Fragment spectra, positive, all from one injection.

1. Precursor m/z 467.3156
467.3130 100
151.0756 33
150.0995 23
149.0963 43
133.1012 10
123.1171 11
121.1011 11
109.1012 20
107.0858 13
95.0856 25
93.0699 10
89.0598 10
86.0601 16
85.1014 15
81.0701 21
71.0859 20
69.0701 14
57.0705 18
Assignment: Ion formula probably C28H44NaO4+. Another ion of the same compound would help confirm this. Observed at 319 s.

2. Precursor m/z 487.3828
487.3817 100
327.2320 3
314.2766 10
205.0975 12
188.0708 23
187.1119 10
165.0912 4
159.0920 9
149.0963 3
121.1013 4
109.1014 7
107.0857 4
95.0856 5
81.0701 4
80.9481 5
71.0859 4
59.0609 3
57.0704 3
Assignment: Fragments with one fitting formula: 159.0920 C10H11N2+, 121.1013 C9H13+, 109.1014 C8H13+, 107.0857 C8H11+, 95.0856 C7H11+, 81.0701 C6H9+, 71.0859 C5H11+, 59.0609 C2H7N2+. Possible markers: 159.0920 (tryptophan immonium). Formula: undetermined. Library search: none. Observed at 321 s.

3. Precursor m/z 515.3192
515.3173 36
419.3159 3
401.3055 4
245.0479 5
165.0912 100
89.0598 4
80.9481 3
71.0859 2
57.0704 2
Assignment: Ranked ion formulas (unconfirmed): C27H47O9+ (83% of fragment height). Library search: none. Observed at 320 s.

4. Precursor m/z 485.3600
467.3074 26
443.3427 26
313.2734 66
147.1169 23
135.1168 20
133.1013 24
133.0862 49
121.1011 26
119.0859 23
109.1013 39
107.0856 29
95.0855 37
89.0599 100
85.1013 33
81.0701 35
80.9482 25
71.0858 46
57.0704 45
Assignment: Fragments with one fitting formula: 109.1013 C8H13+, 107.0856 C8H11+, 95.0855 C7H11+, 89.0599 C4H9O2+, 85.1013 C6H13+, 81.0701 C6H9+, 71.0858 C5H11+, 57.0704 C4H9+. Possible markers: 89.0599 (polyethylene glycol unit). Ranked ion formulas (unconfirmed): C26H49N2O6+ (87% of fragment height). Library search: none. Observed at 324 s.

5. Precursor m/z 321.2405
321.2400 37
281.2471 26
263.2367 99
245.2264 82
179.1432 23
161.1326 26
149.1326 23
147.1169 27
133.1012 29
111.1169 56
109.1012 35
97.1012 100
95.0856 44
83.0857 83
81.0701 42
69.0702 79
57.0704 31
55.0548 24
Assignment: C18H34NaO3+; most likely C18H34O3 as [M+Na]+. No structure assigned. Class: Fatty Acyls. Another ion of the same compound would help confirm this. Observed at 317 s.

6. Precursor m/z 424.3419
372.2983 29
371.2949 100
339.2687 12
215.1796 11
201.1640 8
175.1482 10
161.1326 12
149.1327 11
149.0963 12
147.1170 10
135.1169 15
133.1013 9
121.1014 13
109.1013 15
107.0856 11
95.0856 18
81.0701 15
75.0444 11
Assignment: [M+NH4]+ of C25H42O4; probably Methyl Deoxycholate, COC(=O)CCC(C)C1CCC2C3CCC4CC(O)CCC4(C)C3CC(O)C12C or a near isomer. Class: Steroids and steroid derivatives. Observed at 323 s.
Chance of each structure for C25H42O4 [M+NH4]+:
- Methyl Deoxycholate, COC(=O)CCC(C)C1CCC2C3CCC4CC(O)CCC4(C)C3CC(O)C12C, p=38%
- COC(=O)CCC(C)C1CCC2C3C(O)CC4CC(O)CCC4(C)C3CCC12C, p=8%
- COC(=O)CCC(C)C1CCC2C3CC(O)C4CC(O)CCC4(C)C3CCC12C, p=4%
- COC(=O)CCC(C)C1CCC2C3CCC4CC(O)CCC4(C)C3C(O)CC12C, p=3%
- none of these, p=47%

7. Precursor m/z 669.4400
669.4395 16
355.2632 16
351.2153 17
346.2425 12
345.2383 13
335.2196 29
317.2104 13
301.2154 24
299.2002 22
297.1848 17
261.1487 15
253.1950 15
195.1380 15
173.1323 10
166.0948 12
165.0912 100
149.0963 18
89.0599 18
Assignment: Ion formula probably C40H61O8+. Another ion of the same compound would help confirm this. Observed at 324 s.

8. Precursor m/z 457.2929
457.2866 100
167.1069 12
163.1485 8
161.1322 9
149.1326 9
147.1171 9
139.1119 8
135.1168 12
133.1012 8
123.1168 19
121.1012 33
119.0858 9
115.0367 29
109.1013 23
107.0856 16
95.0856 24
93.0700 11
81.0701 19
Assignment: Fragments with one fitting formula: 135.1168 C10H15+, 123.1168 C9H15+, 121.1012 C9H13+, 109.1013 C8H13+, 107.0856 C8H11+, 95.0856 C7H11+, 93.0700 C7H9+, 81.0701 C6H9+. Formula: undetermined. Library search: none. Observed at 325 s.

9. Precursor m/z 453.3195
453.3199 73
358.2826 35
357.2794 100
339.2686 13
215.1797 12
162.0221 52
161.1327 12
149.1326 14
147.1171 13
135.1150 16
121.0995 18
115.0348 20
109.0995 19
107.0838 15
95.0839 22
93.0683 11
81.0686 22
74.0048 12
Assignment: Ion formula probably C24H46NaO6+. A better scan would help confirm this. Observed at 318 s.

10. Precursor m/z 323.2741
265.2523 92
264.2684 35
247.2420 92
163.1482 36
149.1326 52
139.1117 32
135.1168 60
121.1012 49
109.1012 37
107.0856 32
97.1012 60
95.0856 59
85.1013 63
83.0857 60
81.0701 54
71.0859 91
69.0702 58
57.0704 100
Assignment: Ion formula probably C24H35+. Another ion of the same compound would help confirm this. Observed at 322 s.

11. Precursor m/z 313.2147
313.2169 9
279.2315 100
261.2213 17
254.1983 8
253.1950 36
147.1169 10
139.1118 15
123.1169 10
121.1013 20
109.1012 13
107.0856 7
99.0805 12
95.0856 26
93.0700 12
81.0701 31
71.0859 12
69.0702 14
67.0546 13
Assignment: Mass differences fit C2H4O2 to 253.1950. Ion formula probably C21H29O2+. A better scan would help confirm this. Observed at 320 s.

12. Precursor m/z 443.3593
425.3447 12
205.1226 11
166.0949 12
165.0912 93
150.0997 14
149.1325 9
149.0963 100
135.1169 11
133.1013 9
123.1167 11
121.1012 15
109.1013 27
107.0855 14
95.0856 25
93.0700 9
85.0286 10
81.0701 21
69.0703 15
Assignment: Fragments with one fitting formula: 135.1169 C10H15+, 123.1167 C9H15+, 121.1012 C9H13+, 109.1013 C8H13+, 107.0855 C8H11+, 95.0856 C7H11+, 81.0701 C6H9+, 69.0703 C5H9+. Ranked ion formulas (unconfirmed): C23H47N4O4+ (96% of fragment height). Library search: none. Observed at 319 s.

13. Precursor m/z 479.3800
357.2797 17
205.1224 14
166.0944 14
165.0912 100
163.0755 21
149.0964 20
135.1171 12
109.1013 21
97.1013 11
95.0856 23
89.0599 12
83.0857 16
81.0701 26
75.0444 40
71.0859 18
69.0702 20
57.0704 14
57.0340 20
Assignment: Fragments with one fitting formula: 109.1013 C8H13+, 95.0856 C7H11+, 83.0857 C6H11+, 81.0701 C6H9+, 75.0444 C3H7O2+, 71.0859 C5H11+, 69.0702 C5H9+, 57.0340 C3H5O+. Formula: undetermined. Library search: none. Observed at 319 s.

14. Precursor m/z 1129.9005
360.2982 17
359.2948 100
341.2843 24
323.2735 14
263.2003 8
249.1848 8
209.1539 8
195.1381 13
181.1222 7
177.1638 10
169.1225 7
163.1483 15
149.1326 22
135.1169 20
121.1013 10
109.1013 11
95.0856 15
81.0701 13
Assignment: Fragments with one fitting formula: 163.1483 C12H19+, 149.1326 C11H17+, 135.1169 C10H15+, 121.1013 C9H13+, 109.1013 C8H13+, 95.0856 C7H11+, 81.0701 C6H9+. Formula: undetermined. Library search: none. Observed at 322 s.

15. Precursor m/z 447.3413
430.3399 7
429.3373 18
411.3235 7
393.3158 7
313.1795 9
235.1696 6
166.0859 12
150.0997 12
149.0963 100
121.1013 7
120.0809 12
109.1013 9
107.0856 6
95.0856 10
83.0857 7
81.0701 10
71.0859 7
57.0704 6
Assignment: Fragments with one fitting formula: 121.1013 C9H13+, 120.0809 C8H10N+, 109.1013 C8H13+, 95.0856 C7H11+, 83.0857 C6H11+, 81.0701 C6H9+, 71.0859 C5H11+, 57.0704 C4H9+. Ranked ion formulas (unconfirmed): C23H47N2O6+ (85% of fragment height). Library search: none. Observed at 323 s.

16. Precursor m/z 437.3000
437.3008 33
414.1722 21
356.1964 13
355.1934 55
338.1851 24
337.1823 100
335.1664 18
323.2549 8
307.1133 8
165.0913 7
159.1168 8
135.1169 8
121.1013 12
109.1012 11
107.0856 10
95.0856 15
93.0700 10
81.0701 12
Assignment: Fragments with one fitting formula: 159.1168 C12H15+, 135.1169 C10H15+, 121.1013 C9H13+, 109.1012 C8H13+, 107.0856 C8H11+, 95.0856 C7H11+, 93.0700 C7H9+, 81.0701 C6H9+. Formula: undetermined. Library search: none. Observed at 325 s.

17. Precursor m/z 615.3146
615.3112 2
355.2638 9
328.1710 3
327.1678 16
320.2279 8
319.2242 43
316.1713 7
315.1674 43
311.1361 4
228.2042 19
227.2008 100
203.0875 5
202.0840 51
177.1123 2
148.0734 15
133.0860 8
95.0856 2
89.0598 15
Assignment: Fragments: 227.2008 C14H27O2+, 202.0840 C10H13NNaO2+. C33H44N4NaO6+; most likely C33H44N4O6 as [M+Na]+. No structure assigned. Observed at 319 s.
Chance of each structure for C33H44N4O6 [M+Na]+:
- Urobilinogen, CCC1=C(C)C(Cc2[nH]c(Cc3[nH]c(CC4NC(=O)C(C)=C4CC)c(C)c3CCC(=O)O)c(CCC(=O)O)c2C)NC1=O, p=30%
- none of these, p=70%

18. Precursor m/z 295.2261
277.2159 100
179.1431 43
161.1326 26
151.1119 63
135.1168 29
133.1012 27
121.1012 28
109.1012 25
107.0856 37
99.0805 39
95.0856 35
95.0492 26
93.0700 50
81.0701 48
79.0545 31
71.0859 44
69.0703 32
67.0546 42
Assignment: Mass differences fit H2O to 277.2159. C18H31O3+; most likely C18H30O3 as [M+H]+. No structure assigned. Class: Fatty Acyls. Observed at 316 s.

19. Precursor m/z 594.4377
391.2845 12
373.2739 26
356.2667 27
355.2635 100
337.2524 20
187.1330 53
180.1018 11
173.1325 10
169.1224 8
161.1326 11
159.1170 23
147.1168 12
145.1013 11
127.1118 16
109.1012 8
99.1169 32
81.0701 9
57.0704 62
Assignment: Peaks explained: 187.1330 C10H19O3+, 99.1169 C7H15+, 57.0704 C4H9+. Ion formula probably C34H60NO7+. Observed at 324 s.

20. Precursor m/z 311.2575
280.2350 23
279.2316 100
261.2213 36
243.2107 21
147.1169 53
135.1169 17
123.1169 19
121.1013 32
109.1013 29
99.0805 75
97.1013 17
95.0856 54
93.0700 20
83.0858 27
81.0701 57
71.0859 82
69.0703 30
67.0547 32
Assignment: Mass differences fit CH4O to 279.2316. Assigned ions: 279.2316 C18H31O2+, 99.0805 C6H11O+, 81.0701 C6H9+, 71.0859 C5H11+. A weak lead: FA 18:2;O methyl ester, C19H34O3, [M+H]+. Observed at 317 s.

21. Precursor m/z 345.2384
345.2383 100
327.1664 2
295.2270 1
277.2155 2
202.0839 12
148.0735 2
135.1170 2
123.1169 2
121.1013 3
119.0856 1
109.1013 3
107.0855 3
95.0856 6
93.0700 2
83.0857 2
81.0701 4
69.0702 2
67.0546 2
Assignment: Fragments with one fitting formula: 123.1169 C9H15+, 121.1013 C9H13+, 109.1013 C8H13+, 107.0855 C8H11+, 95.0856 C7H11+, 93.0700 C7H9+, 81.0701 C6H9+, 69.0702 C5H9+. Ranked ion formulas (unconfirmed): C17H33N2O5+ (87% of fragment height). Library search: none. Observed at 324 s.

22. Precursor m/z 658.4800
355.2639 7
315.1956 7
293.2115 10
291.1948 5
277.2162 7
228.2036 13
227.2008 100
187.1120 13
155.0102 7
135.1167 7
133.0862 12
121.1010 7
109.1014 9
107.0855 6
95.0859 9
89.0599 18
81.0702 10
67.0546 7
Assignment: Fragments with one fitting formula: 135.1167 C10H15+, 121.1010 C9H13+, 109.1014 C8H13+, 107.0855 C8H11+, 95.0859 C7H11+, 89.0599 C4H9O2+, 81.0702 C6H9+, 67.0546 C5H7+. Possible markers: 89.0599 (polyethylene glycol unit). Formula: undetermined. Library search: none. Observed at 321 s.

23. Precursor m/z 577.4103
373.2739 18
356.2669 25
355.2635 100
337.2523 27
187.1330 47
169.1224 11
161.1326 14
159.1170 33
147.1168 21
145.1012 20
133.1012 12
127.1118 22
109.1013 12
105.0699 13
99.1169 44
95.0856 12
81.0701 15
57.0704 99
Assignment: Fragments: 355.2635 C24H35O2+, 187.1330 C10H19O3+, 57.0704 C4H9+. Ion formula probably C34H57O7+. Observed at 325 s.

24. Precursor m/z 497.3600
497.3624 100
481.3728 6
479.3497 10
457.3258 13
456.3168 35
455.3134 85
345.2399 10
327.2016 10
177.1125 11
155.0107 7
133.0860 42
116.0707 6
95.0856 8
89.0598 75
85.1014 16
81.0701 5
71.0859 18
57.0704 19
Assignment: Mass differences fit H2O to 479.3497, C3H6 to 455.3134. Peaks explained: 455.3134 C27H44NaO4+, 71.0859 C5H11+, 57.0704 C4H9+. Ion formula probably C30H50NaO4+. Observed at 321 s.

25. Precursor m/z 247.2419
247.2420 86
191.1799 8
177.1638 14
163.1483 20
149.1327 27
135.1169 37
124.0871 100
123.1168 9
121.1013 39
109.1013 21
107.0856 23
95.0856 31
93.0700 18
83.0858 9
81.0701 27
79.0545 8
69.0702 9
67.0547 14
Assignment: Assigned ions: 135.1169 C10H15+, 121.1013 C9H13+. Composition C18H31+; not identified further. Observed at 325 s.
Chance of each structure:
- octadeca-7,9,12-trien-6-ol, CCCCCC=CCC=CC=CC(O)CCCCC as [M+H-H2O]+, p=16%
- octadeca-9,12,15-trien-8-ol, CCC=CCC=CCC=CC(O)CCCCCCC as [M+H-H2O]+, p=8%
- octadeca-3,6,9,12-tetraene, CCC=CCC=CCC=CCC=CCCCCC as [M+H]+, p=6%
- none of these, p=70%

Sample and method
Organism or sample type: Rattus norvegicus
MS platform: Q Exactive
Sample metadata: material: feces
Dataset: ONR RatStudy
